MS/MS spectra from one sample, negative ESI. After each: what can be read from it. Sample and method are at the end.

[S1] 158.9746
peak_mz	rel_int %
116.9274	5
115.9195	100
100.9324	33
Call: Likely inorganic or metal-containing ion. (p = 0.80). Elutes at 392 s. Collision energy 30.

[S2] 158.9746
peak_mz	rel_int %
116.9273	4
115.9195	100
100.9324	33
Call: Likely inorganic or metal-containing ion. (p = 0.80). Elutes at 395 s. Collision energy 30.

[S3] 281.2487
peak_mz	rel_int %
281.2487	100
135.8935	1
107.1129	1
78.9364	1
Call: Ion formula C18H33O2-; adduct and structure open. Possibly formed in the source. Elutes at 397 s. Collision energy 30.

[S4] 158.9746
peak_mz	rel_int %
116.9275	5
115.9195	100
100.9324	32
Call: Likely inorganic or metal-containing ion. (p = 0.80). Elutes at 397 s. Collision energy 30.

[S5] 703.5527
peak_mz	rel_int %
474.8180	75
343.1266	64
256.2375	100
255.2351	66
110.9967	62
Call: Ion formula probably C43H75O7-. This scan alone may not settle the call. Much of the strong signal is not assigned to this ion. Elutes at 398 s. Collision energy 30.

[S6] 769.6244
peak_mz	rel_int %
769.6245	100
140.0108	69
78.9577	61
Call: Ion formula probably C44H86N2O6P-. This scan alone may not settle the call. Elutes at 399 s. Collision energy 30.

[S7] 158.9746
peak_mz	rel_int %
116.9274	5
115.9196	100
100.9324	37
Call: Likely inorganic or metal-containing ion. (p = 0.80). Elutes at 400 s. Collision energy 30.

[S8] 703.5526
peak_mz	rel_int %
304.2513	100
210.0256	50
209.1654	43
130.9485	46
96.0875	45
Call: Ion formula probably C43H75O7-. This scan alone may not settle the call. Much of the strong signal is not assigned to this ion. Elutes at 401 s. Collision energy 30.

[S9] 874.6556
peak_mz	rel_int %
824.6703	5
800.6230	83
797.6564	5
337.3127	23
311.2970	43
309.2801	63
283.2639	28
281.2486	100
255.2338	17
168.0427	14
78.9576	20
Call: Assigned ions: 309.2801 C20H37O2-, 281.2486 C18H33O2-. Tentatively the lipid PC 38:1 (C46H90NO8P, [M+CH3COO]-). (p = 0.57). Elutes at 401 s. Collision energy 30.

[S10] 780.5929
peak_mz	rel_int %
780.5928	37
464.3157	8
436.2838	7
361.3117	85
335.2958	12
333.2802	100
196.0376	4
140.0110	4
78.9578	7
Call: Fragment formulas: 464.3157 C23H47NO6P-, 436.2838 C21H43NO6P-, 361.3117 C24H41O2-, 335.2958 C22H39O2-, 333.2802 C22H37O2-, 196.0376 C5H11NO5P-. Tentatively the lipid PE O-40:4 (C45H84NO7P, [M-H]-). (p = 0.52). Elutes at 401 s. Collision energy 30.

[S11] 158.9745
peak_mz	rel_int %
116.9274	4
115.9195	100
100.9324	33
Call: Likely inorganic or metal-containing ion. (p = 0.80). Elutes at 402 s. Collision energy 30.

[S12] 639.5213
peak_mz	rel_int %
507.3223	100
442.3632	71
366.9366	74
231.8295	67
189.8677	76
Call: Likely inorganic or metal-containing ion. This scan alone may not settle the call. (p = 0.78). Elutes at 403 s. Collision energy 30.

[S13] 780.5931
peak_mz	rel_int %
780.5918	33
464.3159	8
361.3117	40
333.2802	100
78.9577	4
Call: Tentatively the lipid PE O-40:4 (C45H84NO7P, [M-H]-). (p = 0.52). Elutes at 404 s. Collision energy 30.

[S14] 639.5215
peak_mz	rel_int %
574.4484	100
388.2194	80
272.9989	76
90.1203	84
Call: Likely inorganic or metal-containing ion. This scan alone may not settle the call. (p = 0.78). Elutes at 405 s. Collision energy 30.

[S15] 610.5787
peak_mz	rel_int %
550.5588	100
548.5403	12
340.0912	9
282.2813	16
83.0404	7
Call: Ion formula C38H76NO4-; adduct and structure open. Elutes at 406 s. Collision energy 30.

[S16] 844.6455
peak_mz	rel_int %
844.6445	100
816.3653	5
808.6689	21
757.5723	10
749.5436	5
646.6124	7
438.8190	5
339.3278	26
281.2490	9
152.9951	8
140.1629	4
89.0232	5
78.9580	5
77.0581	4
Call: Ion formula probably C47H91NO9P-. The call may need more than this one scan. Elutes at 406 s. Collision energy 30.

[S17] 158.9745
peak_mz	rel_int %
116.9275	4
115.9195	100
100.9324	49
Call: Likely inorganic or metal-containing ion. (p = 0.80). Elutes at 407 s. Collision energy 30.

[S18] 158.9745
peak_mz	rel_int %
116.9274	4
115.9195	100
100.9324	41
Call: Likely inorganic or metal-containing ion. (p = 0.80). Elutes at 409 s. Collision energy 30.

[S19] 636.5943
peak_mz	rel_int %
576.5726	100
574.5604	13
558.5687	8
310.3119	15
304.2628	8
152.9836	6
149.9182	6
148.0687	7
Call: Main product ions: 576.5726 C38H74NO2-, 310.3119 C20H40NO-. C40H78NO4-; most likely C38H75NO2 as [M+CH3COO]-. No structure assigned. (p = 0.74). Elutes at 410 s. Collision energy 30.
Candidates for C38H75NO2 [M+CH3COO]-, with the chance of each: N-[(E,2R)-1-hydroxyoctadec-4-en-2-yl]icosanamide, CCCCCCCCCCCCCC=CCC(CO)NC(=O)CCCCCCCCCCCCCCCCCCC (0.20) | none of these (0.80)

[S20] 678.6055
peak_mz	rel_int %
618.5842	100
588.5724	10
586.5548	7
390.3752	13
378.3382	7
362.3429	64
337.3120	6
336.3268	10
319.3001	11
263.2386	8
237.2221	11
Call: Tentatively the lipid Cer 40:2;O2 (C40H77NO3, [M+CH3COO]-). (p = 0.59). Elutes at 411 s. Collision energy 30.

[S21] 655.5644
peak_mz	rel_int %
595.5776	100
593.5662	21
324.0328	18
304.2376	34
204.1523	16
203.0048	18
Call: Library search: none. Formula candidates: C38H75N2O6- 0.54. The first would be C36H72N2O4 as [M+CH3COO]-. Elutes at 411 s. Collision energy 30.

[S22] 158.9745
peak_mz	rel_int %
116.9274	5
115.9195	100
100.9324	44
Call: Likely inorganic or metal-containing ion. (p = 0.80). Elutes at 412 s. Collision energy 30.

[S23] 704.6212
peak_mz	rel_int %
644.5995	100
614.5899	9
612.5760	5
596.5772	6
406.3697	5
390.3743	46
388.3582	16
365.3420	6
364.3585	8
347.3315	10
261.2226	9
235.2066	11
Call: Peaks explained: 644.5995 C42H78NO3-, 614.5899 C41H76NO2-, 390.3743 C26H48NO-, 388.3582 C26H46NO-, 347.3315 C24H43O-, 235.2066 C16H27O-. Tentatively the lipid Cer 42:3;O2 (C42H79NO3, [M+CH3COO]-). (p = 0.61). Elutes at 413 s. Collision energy 30.

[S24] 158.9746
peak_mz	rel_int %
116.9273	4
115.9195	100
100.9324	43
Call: Likely inorganic or metal-containing ion. (p = 0.80). Elutes at 414 s. Collision energy 30.

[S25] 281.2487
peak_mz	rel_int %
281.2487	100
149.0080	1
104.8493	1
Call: Likely inorganic or metal-containing ion. This scan alone may not settle the call. (p = 0.78). Elutes at 414 s. Collision energy 30.

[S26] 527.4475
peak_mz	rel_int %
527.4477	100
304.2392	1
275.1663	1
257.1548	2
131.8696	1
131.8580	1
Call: C35H59O3-; most likely C35H60O3 as [M-H]-. No structure assigned. Elutes at 416 s. Collision energy 30.

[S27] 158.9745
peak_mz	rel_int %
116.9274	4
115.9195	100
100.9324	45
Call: Likely inorganic or metal-containing ion. (p = 0.80). Elutes at 416 s. Collision energy 30.

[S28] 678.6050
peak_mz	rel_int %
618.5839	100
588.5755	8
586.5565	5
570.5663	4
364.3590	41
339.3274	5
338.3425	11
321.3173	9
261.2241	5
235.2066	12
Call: Main product ions: 618.5839 C40H76NO3-, 364.3590 C24H46NO-, 338.3425 C22H44NO-, 235.2066 C16H27O-. Tentatively the lipid Cer 40:2;O2 (C40H77NO3, [M+CH3COO]-). (p = 0.67). Elutes at 417 s. Collision energy 30.

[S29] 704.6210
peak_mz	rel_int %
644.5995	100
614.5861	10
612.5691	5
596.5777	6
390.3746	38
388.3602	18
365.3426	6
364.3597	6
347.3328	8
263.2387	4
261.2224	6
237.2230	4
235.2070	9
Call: Tentatively the lipid Cer 42:3;O2 (C42H79NO3, [M+CH3COO]-). (p = 0.61). Elutes at 418 s. Collision energy 30.

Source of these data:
Organism or sample type: Homo sapiens
Instrument: Thermo Q Exactive HF hybrid Orbitrap
Preparation in this study: Cells extracted with methanol/MTBE; reversed-phase CSH C18 UHPLC with Q Exactive HF Orbitrap, positive and negative ESI; MS-DIAL processing.
Study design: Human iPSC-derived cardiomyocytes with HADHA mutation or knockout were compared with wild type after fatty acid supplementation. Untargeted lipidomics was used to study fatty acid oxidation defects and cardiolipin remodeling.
Method: reversed phase C18, negative mode
Time: 12 days
Genotype: HADHA mutant
Treatment: fatty acid supplementation
Material: iPSC-derived cardiomyocytes
Mass range: lowmz
Data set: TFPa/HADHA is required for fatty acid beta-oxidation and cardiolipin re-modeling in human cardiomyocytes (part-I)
